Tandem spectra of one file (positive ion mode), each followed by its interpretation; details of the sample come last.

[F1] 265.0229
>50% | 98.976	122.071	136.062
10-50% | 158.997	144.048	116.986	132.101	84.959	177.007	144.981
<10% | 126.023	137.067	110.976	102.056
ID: Mass differences fit C6H12O6 to 84.959. Retention time: 15 s.

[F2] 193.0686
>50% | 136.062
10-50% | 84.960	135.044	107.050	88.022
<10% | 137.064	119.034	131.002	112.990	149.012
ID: Low-mass fragments fit 119.034 C4H7O4+, 107.050 C7H7O+. Retention time: 48 s.

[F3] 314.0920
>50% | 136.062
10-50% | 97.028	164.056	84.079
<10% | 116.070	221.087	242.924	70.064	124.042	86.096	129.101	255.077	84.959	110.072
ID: Ion C11H16N5O4S+, likely [M+H]+ of C11H15N5O4S; structure open. Likely class: 5'-deoxyribonucleosides. Retention time: 170 s.
Ranked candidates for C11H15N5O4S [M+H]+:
5'-Deoxy-5'-(methylsulfinyl)adenosine, C[S+]([O-])CC1OC(n2cnc3c(N)ncnc32)C(O)C1O, p=0.30
other, p=0.70
Peaks:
86.096: C5H12N+
97.028: C5H5O2+
110.072: C5H8N3+
116.070: C5H10NO2+
124.042: C3H10NO2S+
136.062: C5H6N5+
164.056: C6H6N5O+

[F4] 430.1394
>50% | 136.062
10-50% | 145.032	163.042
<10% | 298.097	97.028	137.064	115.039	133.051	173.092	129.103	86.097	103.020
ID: Low-mass fragments fit 173.092 C7H13N2O3+, 136.062 C5H6N5+, 133.051 C6H5N4+, 115.039 C5H7O3+, 97.028 C5H5O2+. Retention time: 191 s.

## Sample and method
Sample origin: Acinonyx jubatus
MS platform: maXis
Preparation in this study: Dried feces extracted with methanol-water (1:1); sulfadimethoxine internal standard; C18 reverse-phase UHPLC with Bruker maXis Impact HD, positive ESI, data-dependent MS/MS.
Material: feces
Time: Day 3
Method: C18 positive ESI maXis
Health: unhealthy
Data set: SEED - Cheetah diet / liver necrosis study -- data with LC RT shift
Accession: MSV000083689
